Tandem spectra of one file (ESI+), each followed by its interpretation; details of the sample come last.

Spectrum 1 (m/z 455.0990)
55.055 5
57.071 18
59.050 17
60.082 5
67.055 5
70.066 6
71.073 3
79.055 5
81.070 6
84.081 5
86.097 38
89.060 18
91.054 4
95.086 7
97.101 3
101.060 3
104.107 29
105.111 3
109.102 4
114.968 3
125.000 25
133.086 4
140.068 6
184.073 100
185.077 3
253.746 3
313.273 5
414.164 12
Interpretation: Small ions: 104.107 C5H14NO+, 95.086 C7H11+, 89.060 C4H9O2+, 86.097 C5H12N+, 81.070 C6H9+, 79.055 C6H7+, 70.066 C4H8N+, 67.055 C5H7+, 59.050 C3H7O+, 57.071 C4H9+, 55.055 C4H7+. RT 374 s.

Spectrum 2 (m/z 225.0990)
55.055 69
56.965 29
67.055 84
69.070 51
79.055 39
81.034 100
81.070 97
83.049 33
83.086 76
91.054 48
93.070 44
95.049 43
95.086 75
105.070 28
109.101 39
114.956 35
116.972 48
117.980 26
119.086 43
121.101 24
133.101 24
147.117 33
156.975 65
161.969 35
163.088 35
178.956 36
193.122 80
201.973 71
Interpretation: Reads as inorganic or metal-containing ion. This scan alone may not settle the call. RT 374 s.

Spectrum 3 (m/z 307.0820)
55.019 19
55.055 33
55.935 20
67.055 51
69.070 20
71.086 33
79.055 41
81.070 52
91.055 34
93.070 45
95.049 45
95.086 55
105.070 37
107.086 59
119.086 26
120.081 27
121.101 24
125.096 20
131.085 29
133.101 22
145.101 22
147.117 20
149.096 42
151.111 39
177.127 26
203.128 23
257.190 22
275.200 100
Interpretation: Small ions: 107.086 C8H11+, 105.070 C8H9+, 95.086 C7H11+, 93.070 C7H9+, 91.055 C7H7+, 81.070 C6H9+, 79.055 C6H7+, 71.086 C5H11+, 69.070 C5H9+, 67.055 C5H7+, 55.055 C4H7+, 55.019 C3H3O+. RT 374 s.

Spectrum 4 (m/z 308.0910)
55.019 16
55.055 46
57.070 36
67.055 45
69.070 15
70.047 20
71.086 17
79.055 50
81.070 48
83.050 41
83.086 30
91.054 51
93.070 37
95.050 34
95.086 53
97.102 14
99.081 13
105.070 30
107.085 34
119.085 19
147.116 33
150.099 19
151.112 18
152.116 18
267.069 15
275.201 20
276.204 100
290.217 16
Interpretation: Small ions: 97.102 C7H13+, 95.086 C7H11+, 93.070 C7H9+, 91.054 C7H7+, 83.086 C6H11+, 81.070 C6H9+, 79.055 C6H7+, 71.086 C5H11+, 69.070 C5H9+, 67.055 C5H7+, 57.070 C4H9+, 55.055 C4H7+, 55.019 C3H3O+. RT 374 s.

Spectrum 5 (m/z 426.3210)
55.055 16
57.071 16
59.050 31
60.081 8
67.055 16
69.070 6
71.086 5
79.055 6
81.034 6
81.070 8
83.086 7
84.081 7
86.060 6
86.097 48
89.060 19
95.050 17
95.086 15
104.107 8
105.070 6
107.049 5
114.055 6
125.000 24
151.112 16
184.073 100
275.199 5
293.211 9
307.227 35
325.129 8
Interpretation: Small ions: 114.055 C5H8NO2+, 105.070 C8H9+, 104.107 C5H14NO+, 95.086 C7H11+, 89.060 C4H9O2+, 86.097 C5H12N+, 86.060 C4H8NO+, 84.081 C5H10N+, 83.086 C6H11+, 81.070 C6H9+, 79.055 C6H7+, 69.070 C5H9+, 67.055 C5H7+, 60.081 C3H10N+, 59.050 C3H7O+, 57.071 C4H9+, 55.055 C4H7+. RT 375 s.

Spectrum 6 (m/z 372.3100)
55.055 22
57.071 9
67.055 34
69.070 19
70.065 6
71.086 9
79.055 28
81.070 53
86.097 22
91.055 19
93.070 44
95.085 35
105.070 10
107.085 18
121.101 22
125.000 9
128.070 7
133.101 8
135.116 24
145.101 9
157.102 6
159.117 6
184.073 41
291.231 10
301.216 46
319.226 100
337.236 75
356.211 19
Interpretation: Small ions: 157.102 C12H13+, 105.070 C8H9+, 93.070 C7H9+, 91.055 C7H7+, 86.097 C5H12N+, 81.070 C6H9+, 79.055 C6H7+, 71.086 C5H11+, 70.065 C4H8N+, 69.070 C5H9+, 67.055 C5H7+, 57.071 C4H9+, 55.055 C4H7+. RT 375 s.

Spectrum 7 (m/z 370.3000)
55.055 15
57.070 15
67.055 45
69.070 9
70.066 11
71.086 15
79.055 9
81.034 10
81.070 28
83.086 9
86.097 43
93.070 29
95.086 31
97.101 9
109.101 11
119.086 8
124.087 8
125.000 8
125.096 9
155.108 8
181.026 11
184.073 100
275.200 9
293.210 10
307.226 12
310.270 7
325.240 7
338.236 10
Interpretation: Small ions: 119.086 C9H11+, 97.101 C7H13+, 95.086 C7H11+, 93.070 C7H9+, 86.097 C5H12N+, 83.086 C6H11+, 81.070 C6H9+, 79.055 C6H7+, 71.086 C5H11+, 70.066 C4H8N+, 69.070 C5H9+, 67.055 C5H7+, 57.070 C4H9+, 55.055 C4H7+. RT 375 s.

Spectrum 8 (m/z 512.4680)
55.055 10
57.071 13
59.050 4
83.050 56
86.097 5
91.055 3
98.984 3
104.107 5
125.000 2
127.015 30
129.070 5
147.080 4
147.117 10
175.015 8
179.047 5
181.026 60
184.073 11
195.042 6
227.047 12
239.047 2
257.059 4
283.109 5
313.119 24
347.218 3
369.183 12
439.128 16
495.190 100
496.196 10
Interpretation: Small ions: 129.070 C10H9+, 57.071 C4H9+, 55.055 C4H7+. RT 375 s.

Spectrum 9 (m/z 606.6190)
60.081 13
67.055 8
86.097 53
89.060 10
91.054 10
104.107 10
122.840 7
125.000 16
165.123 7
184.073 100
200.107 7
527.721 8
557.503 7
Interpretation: Small ions: 104.107 C5H14NO+, 91.054 C7H7+, 89.060 C4H9O2+, 86.097 C5H12N+, 67.055 C5H7+, 60.081 C3H10N+. RT 375 s.

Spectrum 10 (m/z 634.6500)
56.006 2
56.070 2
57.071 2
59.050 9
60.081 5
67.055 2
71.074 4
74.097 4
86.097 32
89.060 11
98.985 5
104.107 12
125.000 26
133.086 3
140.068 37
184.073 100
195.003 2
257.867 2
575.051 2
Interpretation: Small ions: 104.107 C5H14NO+, 89.060 C4H9O2+, 86.097 C5H12N+, 59.050 C3H7O+. RT 375 s.

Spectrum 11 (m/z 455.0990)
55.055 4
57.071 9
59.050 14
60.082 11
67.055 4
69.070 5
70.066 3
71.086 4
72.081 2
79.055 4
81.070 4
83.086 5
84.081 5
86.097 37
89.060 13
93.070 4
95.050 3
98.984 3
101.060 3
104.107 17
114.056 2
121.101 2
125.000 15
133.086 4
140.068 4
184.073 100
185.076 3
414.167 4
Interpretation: Small ions: 104.107 C5H14NO+, 89.060 C4H9O2+, 86.097 C5H12N+, 84.081 C5H10N+, 60.082 C3H10N+, 59.050 C3H7O+, 57.071 C4H9+. RT 375 s.

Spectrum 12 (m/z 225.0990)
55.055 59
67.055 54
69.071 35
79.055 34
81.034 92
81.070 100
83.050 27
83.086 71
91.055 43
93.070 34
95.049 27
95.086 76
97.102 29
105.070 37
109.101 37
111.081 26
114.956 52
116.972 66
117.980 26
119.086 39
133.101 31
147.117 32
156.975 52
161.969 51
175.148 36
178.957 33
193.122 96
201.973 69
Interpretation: Reads as inorganic or metal-containing ion. This scan alone may not settle the call. RT 376 s.

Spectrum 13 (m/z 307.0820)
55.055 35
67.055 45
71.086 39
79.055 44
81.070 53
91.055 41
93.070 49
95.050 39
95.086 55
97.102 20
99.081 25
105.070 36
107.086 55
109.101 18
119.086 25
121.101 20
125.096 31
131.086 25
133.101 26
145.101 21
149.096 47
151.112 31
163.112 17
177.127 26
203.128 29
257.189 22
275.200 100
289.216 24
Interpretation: Small ions: 121.101 C9H13+, 119.086 C9H11+, 109.101 C8H13+, 107.086 C8H11+, 105.070 C8H9+, 97.102 C7H13+, 95.086 C7H11+, 93.070 C7H9+, 91.055 C7H7+, 81.070 C6H9+, 79.055 C6H7+, 71.086 C5H11+, 67.055 C5H7+, 55.055 C4H7+. RT 376 s.

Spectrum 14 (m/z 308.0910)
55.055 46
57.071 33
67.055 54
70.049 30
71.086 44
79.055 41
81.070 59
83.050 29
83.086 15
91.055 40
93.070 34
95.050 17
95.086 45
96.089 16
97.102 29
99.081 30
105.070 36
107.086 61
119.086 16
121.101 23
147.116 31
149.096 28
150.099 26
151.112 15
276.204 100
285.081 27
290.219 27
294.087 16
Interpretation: Small ions: 119.086 C9H11+, 107.086 C8H11+, 105.070 C8H9+, 97.102 C7H13+, 95.086 C7H11+, 93.070 C7H9+, 91.055 C7H7+, 83.086 C6H11+, 81.070 C6H9+, 79.055 C6H7+, 71.086 C5H11+, 67.055 C5H7+, 57.071 C4H9+, 55.055 C4H7+. RT 376 s.

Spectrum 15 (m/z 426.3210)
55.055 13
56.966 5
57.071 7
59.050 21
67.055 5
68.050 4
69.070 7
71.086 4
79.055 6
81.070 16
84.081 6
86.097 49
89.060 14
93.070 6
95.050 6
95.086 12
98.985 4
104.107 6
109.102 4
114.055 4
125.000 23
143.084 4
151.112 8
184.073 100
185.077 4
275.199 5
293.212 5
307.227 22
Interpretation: Small ions: 104.107 C5H14NO+, 95.086 C7H11+, 93.070 C7H9+, 89.060 C4H9O2+, 86.097 C5H12N+, 84.081 C5H10N+, 81.070 C6H9+, 79.055 C6H7+, 69.070 C5H9+, 59.050 C3H7O+, 57.071 C4H9+, 55.055 C4H7+. RT 376 s.

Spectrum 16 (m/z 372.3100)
55.055 13 C4H7+
67.055 32 C5H7+
69.070 11 C5H9+
79.055 29 C6H7+
81.070 44 C6H9+
83.086 10 C6H11+
86.097 7 C5H12N+
91.054 17 C7H7+
93.070 38 C7H9+
95.086 31 C7H11+
105.070 14 C8H9+
107.086 23 C8H11+
109.102 14 C8H13+
119.086 7 C9H11+
121.101 31 C9H13+
125.000 7
131.085 11 C10H11+
133.101 10 C10H13+
135.117 20 C10H15+
145.101 8 C11H13+
149.133 7 C11H17+
159.117 9 C12H15+
184.073 20
283.206 8
291.231 18 C19H31O2+ (C2H11NO2 lost)
301.215 44
319.226 100
337.237 51
Interpretation: Best ion formula, uncertain: C21H42NO4+. Likely class: Fatty Acyls. This scan alone may not settle the call. RT 376 s.

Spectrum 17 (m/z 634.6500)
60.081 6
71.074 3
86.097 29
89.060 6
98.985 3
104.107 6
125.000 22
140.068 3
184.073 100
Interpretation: Small ions: 104.107 C5H14NO+, 89.060 C4H9O2+, 86.097 C5H12N+, 60.081 C3H10N+. RT 377 s.

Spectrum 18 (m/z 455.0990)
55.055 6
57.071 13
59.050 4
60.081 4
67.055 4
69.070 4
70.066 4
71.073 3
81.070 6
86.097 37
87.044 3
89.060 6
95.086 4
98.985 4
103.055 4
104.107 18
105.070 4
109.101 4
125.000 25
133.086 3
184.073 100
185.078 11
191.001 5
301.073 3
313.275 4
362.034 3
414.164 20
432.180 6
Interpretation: Small ions: 104.107 C5H14NO+, 89.060 C4H9O2+, 86.097 C5H12N+, 81.070 C6H9+, 57.071 C4H9+, 55.055 C4H7+. RT 377 s.

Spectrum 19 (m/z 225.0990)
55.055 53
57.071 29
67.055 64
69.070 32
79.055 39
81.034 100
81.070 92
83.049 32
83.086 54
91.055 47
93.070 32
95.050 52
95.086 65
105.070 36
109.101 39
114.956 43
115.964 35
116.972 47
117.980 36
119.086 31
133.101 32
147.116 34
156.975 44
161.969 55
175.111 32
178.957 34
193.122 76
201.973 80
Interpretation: Reads as inorganic or metal-containing ion. This scan alone may not settle the call. RT 377 s.

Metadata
Organism or sample type: Papio
Acquired on: Q Exactive
Preparation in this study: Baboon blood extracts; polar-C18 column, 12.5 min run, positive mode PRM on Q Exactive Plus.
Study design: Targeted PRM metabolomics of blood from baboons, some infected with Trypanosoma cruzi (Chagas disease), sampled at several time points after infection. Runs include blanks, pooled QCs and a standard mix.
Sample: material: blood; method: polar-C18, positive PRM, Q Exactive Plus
Dataset: Massive UTEP BB Pos PRM 04192019
